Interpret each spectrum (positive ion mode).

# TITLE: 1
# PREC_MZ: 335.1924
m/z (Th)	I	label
335.1930	100	precursor
147.1129	27	C6H15N2O2+
129.1023	23	C6H13N2O+
84.0813	20	C5H10N+
130.0864	19	C6H12NO2+
234.1451	15	C9H20N3O4+
161.0923	10	C6H13N2O3+
74.0601	7	C3H8NO+
116.0707	6	C5H10NO2+
216.1350	6	C9H18N3O3+
189.0870	5	C7H13N2O4+
143.0814	4	C6H11N2O2+
60.0446	3	C2H6NO+
70.0653	3	C4H8N+
291.1654	3
317.1836	3
273.1557	3	C11H21N4O4+
101.1073	2	C5H13N2+
128.0708	2	C6H10NO2+
317.1477	2
199.1078	2	C9H15N2O3+
171.1135	1	C8H15N2O2+
217.1188	1	C9H17N2O4+
198.1230	1	C9H16N3O2+
175.1189	1	C6H15N4O2+
98.0602	1	C5H8NO+
56.0499	1	C3H6N+
209.1577	1
Interpretation: Tentatively Thr-Ser-Lys, CC(O)C(N)C(=O)NC(CO)C(=O)NC(CCCCN)C(=O)O or a related isomer (C13H26N4O6, [M+H]+). tR 619 s. Collision energy 30.
Structure candidates for C13H26N4O6 [M+H]+, most likely first: Thr-Ser-Lys, CC(O)C(N)C(=O)NC(CO)C(=O)NC(CCCCN)C(=O)O (0.40); something else (0.60)

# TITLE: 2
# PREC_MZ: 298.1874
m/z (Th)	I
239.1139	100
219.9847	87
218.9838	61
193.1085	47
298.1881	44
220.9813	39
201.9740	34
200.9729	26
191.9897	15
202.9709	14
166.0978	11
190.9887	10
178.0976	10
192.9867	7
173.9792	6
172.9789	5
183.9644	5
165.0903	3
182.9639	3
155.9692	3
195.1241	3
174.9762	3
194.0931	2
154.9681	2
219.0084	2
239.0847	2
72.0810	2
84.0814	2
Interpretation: Ion formula probably C13H24N5O3+. The call may need more than this one scan. Much of the strong signal is not assigned to this ion. tR 622 s. Collision energy 30.

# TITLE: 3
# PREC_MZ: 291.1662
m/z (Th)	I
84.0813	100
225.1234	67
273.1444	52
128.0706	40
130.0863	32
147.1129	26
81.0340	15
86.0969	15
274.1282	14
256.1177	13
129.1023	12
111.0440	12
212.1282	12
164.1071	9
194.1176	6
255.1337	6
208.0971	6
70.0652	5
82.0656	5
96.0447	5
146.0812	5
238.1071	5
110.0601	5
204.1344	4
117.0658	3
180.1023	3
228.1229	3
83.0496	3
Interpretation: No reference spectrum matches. No confident formula. Small ions: 164.1071 C10H14NO+, 147.1129 C6H15N2O2+, 130.0863 C6H12NO2+, 129.1023 C6H13N2O+, 128.0706 C6H10NO2+, 111.0440 C6H7O2+, 86.0969 C5H12N+, 84.0813 C5H10N+, 82.0656 C5H8N+, 81.0340 C5H5O+, 70.0652 C4H8N+. Often a marker: 84.0813 (lysine or pipecolate immonium); isomers are possible. The spectrum may be mixed. tR 617 s. Collision energy 30.

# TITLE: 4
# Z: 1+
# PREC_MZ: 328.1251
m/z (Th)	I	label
110.0713	100	C5H8N3+
328.1244	84	precursor
156.0769	81	C6H10N3O2+
310.1246	29
213.0985	20	C8H13N4O3+
292.1190	10
253.0918	7
84.0810	6	C5H10N+
195.0872	6
120.0803	5	C8H10N+
311.0988	5	C12H15N4O6+
166.0861	5	C9H12NO2+
264.1223	5
167.0928	4	C7H11N4O+
145.0605	4	C5H9N2O3+
95.0605	4	C5H7N2+
132.0808	4
164.0817	3
86.0965	3
178.0605	3
282.1201	3
70.0652	3
293.0856	2
138.0661	2
111.0743	2
225.0981	2
306.1990	2
292.1490	2
Interpretation: Tentatively NC(CC(=O)O)C(=O)NCC(=O)NC(Cc1cnc[nH]1)C(=O)O or a related isomer (C12H17N5O6, [M+H]+). Likely class: Polypeptides. tR 616 s. Collision energy 30.
Structure candidates for C12H17N5O6 [M+H]+, most likely first: NC(CC(=O)O)C(=O)NCC(=O)NC(Cc1cnc[nH]1)C(=O)O (0.69); something else (0.31)

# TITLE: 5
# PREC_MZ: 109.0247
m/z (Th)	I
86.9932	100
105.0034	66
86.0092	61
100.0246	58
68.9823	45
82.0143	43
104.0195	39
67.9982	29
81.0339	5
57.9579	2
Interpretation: Reads as magnesium adduct ion (MgC3H5N2O+). tR 625 s. Collision energy 30.

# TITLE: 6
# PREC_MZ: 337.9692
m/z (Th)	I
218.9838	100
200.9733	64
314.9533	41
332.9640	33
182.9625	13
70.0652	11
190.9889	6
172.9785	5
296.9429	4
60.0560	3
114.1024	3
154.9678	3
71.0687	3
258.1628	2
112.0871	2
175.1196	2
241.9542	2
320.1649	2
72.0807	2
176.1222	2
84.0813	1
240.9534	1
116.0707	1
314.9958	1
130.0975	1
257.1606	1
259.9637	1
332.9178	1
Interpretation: Likely inorganic or metal-containing ion. tR 624 s. Collision energy 30.

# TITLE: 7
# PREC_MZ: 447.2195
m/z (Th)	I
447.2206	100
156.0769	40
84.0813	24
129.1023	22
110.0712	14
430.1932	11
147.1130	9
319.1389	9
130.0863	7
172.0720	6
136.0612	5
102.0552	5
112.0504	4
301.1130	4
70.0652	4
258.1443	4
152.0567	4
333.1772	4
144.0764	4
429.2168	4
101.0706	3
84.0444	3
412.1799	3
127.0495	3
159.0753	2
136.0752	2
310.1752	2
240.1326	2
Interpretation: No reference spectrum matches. Candidate ion formulas, none certain: C17H31N6O8+ (score 0.48, explains 89%). Mass differences fit NH3 to 430.1932. Small ions: 172.0720 C6H10N3O3+, 156.0769 C6H10N3O2+, 147.1130 C6H15N2O2+, 144.0764 C5H10N3O2+, 130.0863 C6H12NO2+, 129.1023 C6H13N2O+, 112.0504 C4H6N3O+, 110.0712 C5H8N3+, 102.0552 C4H8NO2+, 101.0706 C4H9N2O+, 84.0813 C5H10N+, 84.0444 C4H6NO+, 70.0652 C4H8N+. Often a marker: 110.0712 (histidine immonium), 84.0813 (lysine or pipecolate immonium); isomers are possible. tR 619 s. Collision energy 30.

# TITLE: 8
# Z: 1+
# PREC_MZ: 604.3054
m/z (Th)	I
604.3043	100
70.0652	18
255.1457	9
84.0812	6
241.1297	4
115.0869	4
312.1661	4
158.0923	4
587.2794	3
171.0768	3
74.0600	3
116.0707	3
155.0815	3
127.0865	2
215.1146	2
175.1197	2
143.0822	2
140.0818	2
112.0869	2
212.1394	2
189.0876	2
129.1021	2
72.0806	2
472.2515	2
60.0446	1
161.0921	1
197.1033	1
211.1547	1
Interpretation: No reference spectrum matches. No confident formula. Mass differences fit NH3 to 587.2794. Small ions: 171.0768 C7H11N2O3+, 161.0921 C6H13N2O3+, 158.0923 C6H12N3O2+, 155.0815 C7H11N2O2+, 140.0818 C6H10N3O+, 129.1021 C6H13N2O+, 127.0865 C6H11N2O+, 116.0707 C5H10NO2+, 115.0869 C5H11N2O+, 112.0869 C5H10N3+, 84.0812 C5H10N+, 74.0600 C3H8NO+, 72.0806 C4H10N+, 70.0652 C4H8N+, 60.0446 C2H6NO+. Often a marker: 84.0812 (lysine or pipecolate immonium), 70.0652 (proline immonium); isomers are possible. tR 616 s. Collision energy 30.

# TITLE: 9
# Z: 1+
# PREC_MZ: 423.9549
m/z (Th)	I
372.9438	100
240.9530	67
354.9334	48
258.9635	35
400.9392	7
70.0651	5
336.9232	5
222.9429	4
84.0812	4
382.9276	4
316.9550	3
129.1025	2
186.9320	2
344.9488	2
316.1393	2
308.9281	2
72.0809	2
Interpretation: Likely inorganic or metal-containing ion. tR 625 s. Collision energy 30.

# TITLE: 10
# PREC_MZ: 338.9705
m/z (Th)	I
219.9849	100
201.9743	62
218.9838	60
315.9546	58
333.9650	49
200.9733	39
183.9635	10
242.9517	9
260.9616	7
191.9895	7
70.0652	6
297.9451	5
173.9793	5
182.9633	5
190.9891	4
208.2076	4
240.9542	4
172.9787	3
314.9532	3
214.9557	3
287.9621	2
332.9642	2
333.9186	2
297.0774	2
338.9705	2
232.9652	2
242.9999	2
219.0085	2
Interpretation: Likely inorganic or metal-containing ion. tR 624 s. Collision energy 30.

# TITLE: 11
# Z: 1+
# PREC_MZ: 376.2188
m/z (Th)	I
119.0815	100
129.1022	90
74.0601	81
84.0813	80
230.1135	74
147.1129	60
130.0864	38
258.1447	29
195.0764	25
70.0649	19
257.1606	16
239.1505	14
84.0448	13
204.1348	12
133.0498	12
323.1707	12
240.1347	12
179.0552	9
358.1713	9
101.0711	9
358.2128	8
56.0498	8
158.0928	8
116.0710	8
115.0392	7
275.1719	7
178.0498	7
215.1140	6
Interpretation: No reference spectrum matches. Candidate ion formulas, none certain: C15H30N5O6+ (score 0.82, explains 94%). Top candidate: [M+H]+ of C15H29N5O6. Assuming C15H30N5O6+: fragments: 275.1719 C11H23N4O4+, 258.1447 C11H20N3O4+, 257.1606 C11H21N4O3+, 240.1347 C11H18N3O3+, 239.1505 C11H19N4O2+, 230.1135 C9H16N3O4+, 215.1140 C8H15N4O3+, 204.1348 C8H18N3O3+, 195.0764 C9H11N2O3+, 179.0552 C6H11O6+, 178.0498 C9H8NO3+, 158.0928 C6H12N3O2+, 147.1129 C6H15N2O2+, 133.0498 C5H9O4+, 130.0864 C6H12NO2+, 129.1022 C6H13N2O+, 119.0815 C4H11N2O2+, 116.0710 C5H10NO2+, 115.0392 C5H7O3+, 101.0711 C4H9N2O+, 84.0813 C5H10N+, 84.0448 C4H6NO+, 74.0601 C3H8NO+, 70.0649 C4H8N+, 56.0498 C3H6N+. tR 617 s. Collision energy 30.

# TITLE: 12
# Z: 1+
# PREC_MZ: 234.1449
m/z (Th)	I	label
234.1450	100	precursor
84.0812	77	C5H10N+
129.1022	71	C6H13N2O+
147.1129	41	C6H15N2O2+
130.0863	37	C6H12NO2+
60.0446	22	C2H6NO+
216.1347	17	C9H18N3O3+
101.1075	10	C5H13N2+
217.1181	7	C9H17N2O4+
199.1075	5	C9H15N2O3+
171.1128	5	C8H15N2O2+
198.1235	3	C9H16N3O2+
209.0035	2
73.0284	1
188.0914	1
181.0966	1
111.0914	1
128.0709	1
153.1033	1
Interpretation: Likely Seryl-lysine, NCCCCC(NC(=O)C(N)CO)C(=O)O or a close isomer (C9H19N3O4, [M+H]+). tR 612 s. Collision energy 30.
Structure candidates for C9H19N3O4 [M+H]+, most likely first: Seryl-lysine, NCCCCC(NC(=O)C(N)CO)C(=O)O (0.78); something else (0.22)

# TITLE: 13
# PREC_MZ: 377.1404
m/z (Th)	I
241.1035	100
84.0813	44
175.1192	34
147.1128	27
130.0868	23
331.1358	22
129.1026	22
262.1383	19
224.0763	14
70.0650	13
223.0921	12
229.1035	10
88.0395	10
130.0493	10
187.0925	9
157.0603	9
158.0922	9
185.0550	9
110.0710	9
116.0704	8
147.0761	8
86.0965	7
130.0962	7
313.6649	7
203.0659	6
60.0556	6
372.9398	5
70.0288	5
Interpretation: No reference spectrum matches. No confident formula. Mass differences fit CH2O2 to 331.1358. Small ions: 158.0922 C6H12N3O2+, 147.1128 C6H15N2O2+, 147.0761 C5H11N2O3+, 130.0868 C6H12NO2+, 129.1026 C6H13N2O+, 116.0704 C5H10NO2+, 110.0710 C5H8N3+, 88.0395 C3H6NO2+, 86.0965 C5H12N+, 84.0813 C5H10N+, 70.0650 C4H8N+. Often a marker: 84.0813 (lysine or pipecolate immonium); isomers are possible. tR 623 s. Collision energy 30.

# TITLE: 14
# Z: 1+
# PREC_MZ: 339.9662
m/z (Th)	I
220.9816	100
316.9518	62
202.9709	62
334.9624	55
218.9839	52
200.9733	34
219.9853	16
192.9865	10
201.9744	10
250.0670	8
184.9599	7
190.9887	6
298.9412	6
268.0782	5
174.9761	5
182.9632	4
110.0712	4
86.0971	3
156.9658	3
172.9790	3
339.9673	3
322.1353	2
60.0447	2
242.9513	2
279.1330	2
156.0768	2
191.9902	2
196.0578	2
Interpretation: Likely inorganic or metal-containing ion. tR 625 s. Collision energy 30.

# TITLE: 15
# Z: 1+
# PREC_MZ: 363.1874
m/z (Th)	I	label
363.1874	100	precursor
84.0813	40	C5H10N+
129.1023	33	C6H13N2O+
147.1129	29	C6H15N2O2+
345.1773	17	C14H25N4O6+
130.0864	16	C6H12NO2+
262.1395	15	C10H20N3O5+
74.0601	8	C3H8NO+
244.1294	5	C10H18N3O4+
245.1134	5	C10H17N2O5+
216.1342	4	C9H18N3O3+
217.0818	4	C8H13N2O5+
226.1191	4	C10H16N3O3+
171.0764	4	C7H11N2O3+
189.0867	3	C7H13N2O4+
101.1074	3	C5H13N2+
198.1235	3	C9H16N3O2+
199.1072	3	C9H15N2O3+
346.1598	3
240.1346	3	C11H18N3O3+
234.1454	3	C9H20N3O4+
84.0447	2	C4H6NO+
85.0844	2
126.0548	2	C6H8NO2+
70.0648	1
199.0719	1
327.1673	1
129.0655	1
Interpretation: Tentatively Thr-Asp-Lys, CC(O)C(N)C(=O)NC(CC(=O)O)C(=O)NC(CCCCN)C(=O)O or a related isomer (C14H26N4O7, [M+H]+). Likely class: Polypeptides. tR 619 s. Collision energy 30.
Structure candidates for C14H26N4O7 [M+H]+, most likely first: Thr-Asp-Lys, CC(O)C(N)C(=O)NC(CC(=O)O)C(=O)NC(CCCCN)C(=O)O (0.29); something else (0.71)

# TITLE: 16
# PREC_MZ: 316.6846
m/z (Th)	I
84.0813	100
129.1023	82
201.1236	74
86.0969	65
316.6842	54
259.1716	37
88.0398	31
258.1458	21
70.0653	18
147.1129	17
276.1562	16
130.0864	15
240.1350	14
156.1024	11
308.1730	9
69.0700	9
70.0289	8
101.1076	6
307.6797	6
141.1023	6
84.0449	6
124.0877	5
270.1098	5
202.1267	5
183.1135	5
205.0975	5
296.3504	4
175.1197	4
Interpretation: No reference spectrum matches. No confident formula. Small ions: 101.1076 C5H13N2+, 88.0398 C3H6NO2+, 86.0969 C5H12N+, 84.0813 C5H10N+, 84.0449 C4H6NO+, 70.0653 C4H8N+, 70.0289 C3H4NO+, 69.0700 C5H9+. Often a marker: 86.0969 (leucine or isoleucine immonium), 84.0813 (lysine or pipecolate immonium), 70.0653 (proline immonium); isomers are possible. tR 620 s. Collision energy 30.

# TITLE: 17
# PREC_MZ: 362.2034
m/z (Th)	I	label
362.2036	100	precursor
84.0813	84	C5H10N+
129.1023	51	C6H13N2O+
345.1774	15	C14H25N4O6+
234.1081	10	C8H16N3O5+
216.0979	9	C8H14N3O4+
344.1932	9	C14H26N5O5+
101.1073	8	C5H13N2+
243.1455	7	C10H19N4O3+
226.1182	7	C10H16N3O3+
147.1128	7	C6H15N2O2+
217.0811	6
209.0923	4
87.0557	4	C3H7N2O+
171.0770	3
130.0863	3
230.1501	3
133.0607	3
74.0600	3
70.0651	3
327.1653	3
248.1595	3
110.0709	3
156.0345	2
130.0501	2
272.0465	2
212.1388	2
143.0822	2
Interpretation: Tentatively Lys-Thr-Asn, CC(O)C(NC(=O)C(N)CCCCN)C(=O)NC(CC(N)=O)C(=O)O or a related isomer (C14H27N5O6, [M+H]+). tR 620 s. Collision energy 30.

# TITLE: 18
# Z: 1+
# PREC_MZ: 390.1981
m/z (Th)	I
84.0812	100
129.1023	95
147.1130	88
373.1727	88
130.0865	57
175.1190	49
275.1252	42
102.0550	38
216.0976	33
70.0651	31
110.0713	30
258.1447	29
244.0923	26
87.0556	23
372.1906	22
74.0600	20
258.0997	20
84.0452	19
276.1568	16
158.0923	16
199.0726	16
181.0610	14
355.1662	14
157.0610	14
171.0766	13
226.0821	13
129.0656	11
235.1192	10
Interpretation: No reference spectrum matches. Candidate ion formulas, none certain: C15H28N5O7+ (score 0.84, explains 87%). Top candidate: [M+H]+ of C15H27N5O7. Assuming C15H28N5O7+: peaks explained: 373.1727 C15H25N4O7+, 258.1447 C11H20N3O4+, 244.0923 C9H14N3O5+, 226.0821 C9H12N3O4+, 216.0976 C8H14N3O4+, 181.0610 C8H9N2O3+, 175.1190 C6H15N4O2+, 171.0766 C7H11N2O3+, 158.0923 C6H12N3O2+, 157.0610 C6H9N2O3+, 147.1130 C6H15N2O2+, 130.0865 C6H12NO2+, 129.1023 C6H13N2O+, 129.0656 C5H9N2O2+, 110.0713 C5H8N3+, 102.0550 C4H8NO2+, 87.0556 C3H7N2O+, 84.0812 C5H10N+, 84.0452 C4H6NO+, 74.0600 C3H8NO+, 70.0651 C4H8N+. Mass differences fit NH3 to 373.1727. tR 618 s. Collision energy 30.

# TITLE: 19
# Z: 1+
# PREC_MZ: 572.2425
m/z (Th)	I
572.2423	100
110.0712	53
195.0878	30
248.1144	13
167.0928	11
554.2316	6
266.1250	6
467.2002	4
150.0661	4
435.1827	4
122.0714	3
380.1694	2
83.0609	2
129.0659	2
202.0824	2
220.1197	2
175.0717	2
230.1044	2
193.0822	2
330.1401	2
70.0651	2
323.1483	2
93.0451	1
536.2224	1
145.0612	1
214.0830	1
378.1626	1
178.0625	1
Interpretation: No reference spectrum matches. Candidate ion formulas, none certain: C27H32F2N7O5+ (score 0.77, explains 100%); C20H38N5O14+ (score 0.23, explains 100%). Top candidate: [M+H]+ of C27H31F2N7O5. Assuming C27H32F2N7O5+: main product ions: 554.2316 C27H30F2N7O4+, 467.2002 C24H25F2N6O2+, 435.1827 C24H24FN4O3+, 380.1694 C21H20F2N5+, 266.1250 C11H16N5O3+, 248.1144 C11H14N5O2+, 195.0878 C8H11N4O2+, 167.0928 C7H11N4O+, 150.0661 C7H8N3O+, 122.0714 C6H8N3+, 110.0712 C5H8N3+, 83.0609 C4H7N2+. Mass differences fit H2O to 554.2316. tR 618 s. Collision energy 30.

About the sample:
Instrument: Thermo Q Exactive HF hybrid Orbitrap
Run type: pooled QC
Sample: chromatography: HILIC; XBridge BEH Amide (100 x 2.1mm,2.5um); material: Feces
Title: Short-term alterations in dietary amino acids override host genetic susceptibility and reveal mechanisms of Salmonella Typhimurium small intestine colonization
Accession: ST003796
